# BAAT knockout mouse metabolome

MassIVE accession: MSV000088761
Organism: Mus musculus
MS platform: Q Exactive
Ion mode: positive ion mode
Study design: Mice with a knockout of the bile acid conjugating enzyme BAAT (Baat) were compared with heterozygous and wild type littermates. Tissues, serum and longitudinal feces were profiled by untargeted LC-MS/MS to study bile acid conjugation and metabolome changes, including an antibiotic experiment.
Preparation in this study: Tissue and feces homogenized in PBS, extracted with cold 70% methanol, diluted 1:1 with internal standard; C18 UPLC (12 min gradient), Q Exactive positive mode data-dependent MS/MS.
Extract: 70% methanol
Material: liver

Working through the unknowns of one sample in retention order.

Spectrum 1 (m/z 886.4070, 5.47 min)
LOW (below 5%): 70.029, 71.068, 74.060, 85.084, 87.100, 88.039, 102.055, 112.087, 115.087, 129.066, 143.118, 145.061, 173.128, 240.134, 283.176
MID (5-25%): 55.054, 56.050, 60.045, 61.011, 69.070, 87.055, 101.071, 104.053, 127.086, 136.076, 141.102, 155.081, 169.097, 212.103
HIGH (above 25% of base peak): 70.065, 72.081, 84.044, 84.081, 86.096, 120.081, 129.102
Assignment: Small ions: 155.081 C7H11N2O2+, 141.102 C7H13N2O+, 127.086 C6H11N2O+, 101.071 C4H9N2O+, 87.055 C3H7N2O+, 86.096 C5H12N+, 84.081 C5H10N+, 84.044 C4H6NO+, 72.081 C4H10N+, 70.065 C4H8N+, 69.070 C5H9+, 60.045 C2H6NO+, 56.050 C3H6N+, 55.054 C4H7+. Formula: undetermined. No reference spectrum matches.

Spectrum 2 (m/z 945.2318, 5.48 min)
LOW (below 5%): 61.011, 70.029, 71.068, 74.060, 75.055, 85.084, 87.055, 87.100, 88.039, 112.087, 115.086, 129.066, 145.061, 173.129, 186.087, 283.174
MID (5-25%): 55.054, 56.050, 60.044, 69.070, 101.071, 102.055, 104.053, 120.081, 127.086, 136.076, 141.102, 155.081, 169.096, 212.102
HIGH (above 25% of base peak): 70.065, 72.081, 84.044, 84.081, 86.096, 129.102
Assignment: Small ions: 155.081 C7H11N2O2+, 141.102 C7H13N2O+, 127.086 C6H11N2O+, 102.055 C4H8NO2+, 101.071 C4H9N2O+, 86.096 C5H12N+, 84.081 C5H10N+, 84.044 C4H6NO+, 72.081 C4H10N+, 70.065 C4H8N+, 69.070 C5H9+, 60.044 C2H6NO+, 56.050 C3H6N+, 55.054 C4H7+. Formula: undetermined. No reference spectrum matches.

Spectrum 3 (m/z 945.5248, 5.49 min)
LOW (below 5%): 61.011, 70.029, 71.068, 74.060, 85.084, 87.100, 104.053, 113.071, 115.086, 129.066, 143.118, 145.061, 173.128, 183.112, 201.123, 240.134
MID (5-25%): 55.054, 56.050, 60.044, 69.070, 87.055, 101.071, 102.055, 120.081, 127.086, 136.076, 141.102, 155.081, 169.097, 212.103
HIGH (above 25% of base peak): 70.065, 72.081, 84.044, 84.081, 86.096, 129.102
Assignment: Small ions: 169.097 C8H13N2O2+, 155.081 C7H11N2O2+, 141.102 C7H13N2O+, 127.086 C6H11N2O+, 102.055 C4H8NO2+, 101.071 C4H9N2O+, 87.055 C3H7N2O+, 86.096 C5H12N+, 84.081 C5H10N+, 84.044 C4H6NO+, 72.081 C4H10N+, 70.065 C4H8N+, 69.070 C5H9+, 60.044 C2H6NO+, 56.050 C3H6N+, 55.054 C4H7+. Formula: undetermined. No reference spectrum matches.

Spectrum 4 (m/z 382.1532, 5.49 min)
LOW (below 5%): 55.018, 57.034, 69.033, 85.028, 152.057, 165.023 [C6H5N4S+]
MID (5-25%): 69.070 [C5H9+], 134.046 [C5H4N5+], 194.049 [C7H8N5S+]
HIGH (above 25% of base peak): 182.049 [C6H8N5S+], 250.112 [C11H16N5S+], 382.153 [C16H24N5O4S+ precursor]
Assignment: Likely CSc1nc(NCC=C(C)C)c2ncn(C3OC(CO)C(O)C3O)c2n1 (C16H23N5O4S, [M+H]+). Likely class: Purine nucleosides.
Possible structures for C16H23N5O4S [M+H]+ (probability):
CSc1nc(NCC=C(C)C)c2ncn(C3OC(CO)C(O)C3O)c2n1, p=0.78
other, p=0.22

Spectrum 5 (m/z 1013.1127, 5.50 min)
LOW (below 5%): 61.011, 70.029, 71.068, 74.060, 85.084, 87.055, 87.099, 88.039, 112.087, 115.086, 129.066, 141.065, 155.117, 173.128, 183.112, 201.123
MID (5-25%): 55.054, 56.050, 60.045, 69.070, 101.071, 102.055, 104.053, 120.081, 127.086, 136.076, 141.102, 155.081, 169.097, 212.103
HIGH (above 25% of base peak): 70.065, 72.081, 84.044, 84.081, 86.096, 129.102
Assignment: Small ions: 155.081 C7H11N2O2+, 141.102 C7H13N2O+, 127.086 C6H11N2O+, 102.055 C4H8NO2+, 101.071 C4H9N2O+, 86.096 C5H12N+, 84.081 C5H10N+, 84.044 C4H6NO+, 72.081 C4H10N+, 70.065 C4H8N+, 69.070 C5H9+, 60.045 C2H6NO+, 56.050 C3H6N+, 55.054 C4H7+. Formula: undetermined. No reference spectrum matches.

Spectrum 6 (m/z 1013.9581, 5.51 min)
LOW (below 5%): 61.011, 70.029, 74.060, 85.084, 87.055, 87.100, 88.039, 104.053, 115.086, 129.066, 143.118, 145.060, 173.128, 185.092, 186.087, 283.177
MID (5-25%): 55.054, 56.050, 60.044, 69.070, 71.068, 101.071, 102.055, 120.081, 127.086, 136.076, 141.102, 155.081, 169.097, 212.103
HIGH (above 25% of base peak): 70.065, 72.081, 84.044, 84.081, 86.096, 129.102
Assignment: Small ions: 169.097 C8H13N2O2+, 155.081 C7H11N2O2+, 141.102 C7H13N2O+, 127.086 C6H11N2O+, 102.055 C4H8NO2+, 101.071 C4H9N2O+, 86.096 C5H12N+, 84.081 C5H10N+, 84.044 C4H6NO+, 72.081 C4H10N+, 70.065 C4H8N+, 69.070 C5H9+, 60.044 C2H6NO+, 56.050 C3H6N+, 55.054 C4H7+. Formula: undetermined. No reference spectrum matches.

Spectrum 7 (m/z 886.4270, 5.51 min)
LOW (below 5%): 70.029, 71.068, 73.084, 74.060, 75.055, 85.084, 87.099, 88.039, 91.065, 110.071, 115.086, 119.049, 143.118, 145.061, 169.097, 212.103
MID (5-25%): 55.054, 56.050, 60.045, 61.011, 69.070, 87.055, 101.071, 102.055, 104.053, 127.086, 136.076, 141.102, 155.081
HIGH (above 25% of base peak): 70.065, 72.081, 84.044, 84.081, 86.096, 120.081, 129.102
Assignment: Small ions: 155.081 C7H11N2O2+, 141.102 C7H13N2O+, 127.086 C6H11N2O+, 102.055 C4H8NO2+, 101.071 C4H9N2O+, 87.055 C3H7N2O+, 86.096 C5H12N+, 84.081 C5H10N+, 84.044 C4H6NO+, 72.081 C4H10N+, 70.065 C4H8N+, 69.070 C5H9+, 60.045 C2H6NO+, 56.050 C3H6N+, 55.054 C4H7+. Formula: undetermined. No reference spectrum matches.

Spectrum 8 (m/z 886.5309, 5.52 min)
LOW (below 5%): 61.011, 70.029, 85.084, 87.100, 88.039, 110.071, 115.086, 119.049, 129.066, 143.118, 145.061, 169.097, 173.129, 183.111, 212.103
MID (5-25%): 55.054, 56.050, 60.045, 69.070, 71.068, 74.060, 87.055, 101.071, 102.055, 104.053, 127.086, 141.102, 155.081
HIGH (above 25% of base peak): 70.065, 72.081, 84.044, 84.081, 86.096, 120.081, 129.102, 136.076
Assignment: Small ions: 155.081 C7H11N2O2+, 141.102 C7H13N2O+, 127.086 C6H11N2O+, 102.055 C4H8NO2+, 101.071 C4H9N2O+, 87.055 C3H7N2O+, 86.096 C5H12N+, 84.081 C5H10N+, 84.044 C4H6NO+, 74.060 C3H8NO+, 72.081 C4H10N+, 70.065 C4H8N+, 69.070 C5H9+, 60.045 C2H6NO+, 56.050 C3H6N+, 55.054 C4H7+. Formula: undetermined. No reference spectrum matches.

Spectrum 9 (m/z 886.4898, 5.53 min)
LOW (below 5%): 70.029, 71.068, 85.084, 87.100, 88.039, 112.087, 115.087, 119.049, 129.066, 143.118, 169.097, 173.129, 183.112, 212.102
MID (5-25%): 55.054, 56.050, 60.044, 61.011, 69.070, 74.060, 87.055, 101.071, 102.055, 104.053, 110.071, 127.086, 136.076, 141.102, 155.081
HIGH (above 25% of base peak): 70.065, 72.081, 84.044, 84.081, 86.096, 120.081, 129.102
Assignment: Small ions: 155.081 C7H11N2O2+, 141.102 C7H13N2O+, 127.086 C6H11N2O+, 110.071 C5H8N3+, 102.055 C4H8NO2+, 101.071 C4H9N2O+, 87.055 C3H7N2O+, 86.096 C5H12N+, 84.081 C5H10N+, 84.044 C4H6NO+, 74.060 C3H8NO+, 72.081 C4H10N+, 70.065 C4H8N+, 69.070 C5H9+, 60.044 C2H6NO+, 56.050 C3H6N+, 55.054 C4H7+. Formula: undetermined. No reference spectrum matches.

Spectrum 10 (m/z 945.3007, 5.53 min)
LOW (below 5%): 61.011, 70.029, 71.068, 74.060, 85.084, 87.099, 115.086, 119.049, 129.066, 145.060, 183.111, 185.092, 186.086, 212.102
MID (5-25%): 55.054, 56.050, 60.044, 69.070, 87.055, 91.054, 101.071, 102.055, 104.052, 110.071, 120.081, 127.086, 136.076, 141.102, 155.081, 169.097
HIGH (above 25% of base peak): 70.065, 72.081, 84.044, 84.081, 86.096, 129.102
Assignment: Small ions: 155.081 C7H11N2O2+, 141.102 C7H13N2O+, 127.086 C6H11N2O+, 110.071 C5H8N3+, 102.055 C4H8NO2+, 101.071 C4H9N2O+, 91.054 C7H7+, 87.055 C3H7N2O+, 86.096 C5H12N+, 84.081 C5H10N+, 84.044 C4H6NO+, 72.081 C4H10N+, 70.065 C4H8N+, 69.070 C5H9+, 60.044 C2H6NO+, 56.050 C3H6N+, 55.054 C4H7+. Formula: undetermined. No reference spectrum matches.

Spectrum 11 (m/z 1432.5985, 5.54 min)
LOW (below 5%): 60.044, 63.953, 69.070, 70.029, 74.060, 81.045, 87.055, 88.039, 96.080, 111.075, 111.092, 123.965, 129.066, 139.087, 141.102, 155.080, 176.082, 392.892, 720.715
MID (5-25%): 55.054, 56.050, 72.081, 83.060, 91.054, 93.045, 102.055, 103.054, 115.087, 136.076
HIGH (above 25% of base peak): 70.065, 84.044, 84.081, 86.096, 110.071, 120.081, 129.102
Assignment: Small ions: 115.087 C5H11N2O+, 110.071 C5H8N3+, 103.054 C8H7+, 102.055 C4H8NO2+, 93.045 C5H5N2+, 91.054 C7H7+, 86.096 C5H12N+, 84.081 C5H10N+, 84.044 C4H6NO+, 83.060 C4H7N2+, 72.081 C4H10N+, 70.065 C4H8N+, 56.050 C3H6N+, 55.054 C4H7+. Formula: undetermined. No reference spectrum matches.

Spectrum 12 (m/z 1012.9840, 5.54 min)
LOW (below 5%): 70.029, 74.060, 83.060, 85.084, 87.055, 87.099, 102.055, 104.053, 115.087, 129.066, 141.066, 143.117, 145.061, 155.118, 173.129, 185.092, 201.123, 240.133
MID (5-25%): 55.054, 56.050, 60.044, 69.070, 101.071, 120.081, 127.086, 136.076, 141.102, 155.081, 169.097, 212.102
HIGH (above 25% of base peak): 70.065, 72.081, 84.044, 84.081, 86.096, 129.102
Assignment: Small ions: 169.097 C8H13N2O2+, 155.081 C7H11N2O2+, 141.102 C7H13N2O+, 127.086 C6H11N2O+, 101.071 C4H9N2O+, 86.096 C5H12N+, 84.081 C5H10N+, 84.044 C4H6NO+, 72.081 C4H10N+, 70.065 C4H8N+, 69.070 C5H9+, 60.044 C2H6NO+, 56.050 C3H6N+, 55.054 C4H7+. Formula: undetermined. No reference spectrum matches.

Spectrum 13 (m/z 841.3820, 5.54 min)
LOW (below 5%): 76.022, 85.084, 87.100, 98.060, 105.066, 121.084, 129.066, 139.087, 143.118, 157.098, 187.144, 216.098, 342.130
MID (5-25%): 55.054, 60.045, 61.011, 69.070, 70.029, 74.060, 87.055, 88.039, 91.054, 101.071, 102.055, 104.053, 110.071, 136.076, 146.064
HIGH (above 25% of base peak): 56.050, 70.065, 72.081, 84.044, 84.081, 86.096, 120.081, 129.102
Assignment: Small ions: 110.071 C5H8N3+, 102.055 C4H8NO2+, 101.071 C4H9N2O+, 91.054 C7H7+, 88.039 C3H6NO2+, 87.055 C3H7N2O+, 86.096 C5H12N+, 84.081 C5H10N+, 84.044 C4H6NO+, 74.060 C3H8NO+, 72.081 C4H10N+, 70.065 C4H8N+, 70.029 C3H4NO+, 69.070 C5H9+, 60.045 C2H6NO+, 56.050 C3H6N+, 55.054 C4H7+. Formula: undetermined. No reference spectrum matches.

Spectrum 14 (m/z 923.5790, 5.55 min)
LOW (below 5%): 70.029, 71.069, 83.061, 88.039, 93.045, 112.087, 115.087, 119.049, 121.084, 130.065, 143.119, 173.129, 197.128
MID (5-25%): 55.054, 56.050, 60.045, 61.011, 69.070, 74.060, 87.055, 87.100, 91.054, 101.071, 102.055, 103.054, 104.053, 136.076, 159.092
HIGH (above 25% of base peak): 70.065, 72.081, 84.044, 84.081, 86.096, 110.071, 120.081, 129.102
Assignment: Small ions: 159.092 C10H11N2+, 110.071 C5H8N3+, 103.054 C8H7+, 102.055 C4H8NO2+, 101.071 C4H9N2O+, 91.054 C7H7+, 87.055 C3H7N2O+, 86.096 C5H12N+, 84.081 C5H10N+, 84.044 C4H6NO+, 74.060 C3H8NO+, 72.081 C4H10N+, 70.065 C4H8N+, 69.070 C5H9+, 60.045 C2H6NO+, 56.050 C3H6N+, 55.054 C4H7+. Formula: undetermined. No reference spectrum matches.

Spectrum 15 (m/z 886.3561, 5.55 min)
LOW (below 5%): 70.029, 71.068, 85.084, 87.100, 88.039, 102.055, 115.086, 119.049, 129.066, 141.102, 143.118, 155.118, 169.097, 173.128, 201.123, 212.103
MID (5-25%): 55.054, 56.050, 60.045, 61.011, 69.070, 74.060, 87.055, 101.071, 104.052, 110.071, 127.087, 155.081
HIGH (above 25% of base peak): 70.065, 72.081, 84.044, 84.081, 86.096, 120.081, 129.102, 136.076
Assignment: Small ions: 155.081 C7H11N2O2+, 127.087 C6H11N2O+, 110.071 C5H8N3+, 101.071 C4H9N2O+, 87.055 C3H7N2O+, 86.096 C5H12N+, 84.081 C5H10N+, 84.044 C4H6NO+, 74.060 C3H8NO+, 72.081 C4H10N+, 70.065 C4H8N+, 69.070 C5H9+, 60.045 C2H6NO+, 56.050 C3H6N+, 55.054 C4H7+. Formula: undetermined. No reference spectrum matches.

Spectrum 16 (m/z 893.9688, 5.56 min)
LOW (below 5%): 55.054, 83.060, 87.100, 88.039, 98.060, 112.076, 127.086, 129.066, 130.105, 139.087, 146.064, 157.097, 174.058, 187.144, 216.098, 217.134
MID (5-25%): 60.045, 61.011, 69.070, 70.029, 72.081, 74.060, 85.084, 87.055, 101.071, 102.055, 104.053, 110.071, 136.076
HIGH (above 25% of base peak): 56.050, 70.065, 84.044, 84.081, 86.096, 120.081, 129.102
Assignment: Small ions: 110.071 C5H8N3+, 102.055 C4H8NO2+, 101.071 C4H9N2O+, 87.055 C3H7N2O+, 86.096 C5H12N+, 84.081 C5H10N+, 84.044 C4H6NO+, 74.060 C3H8NO+, 72.081 C4H10N+, 70.065 C4H8N+, 70.029 C3H4NO+, 69.070 C5H9+, 60.045 C2H6NO+, 56.050 C3H6N+. Formula: undetermined. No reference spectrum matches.
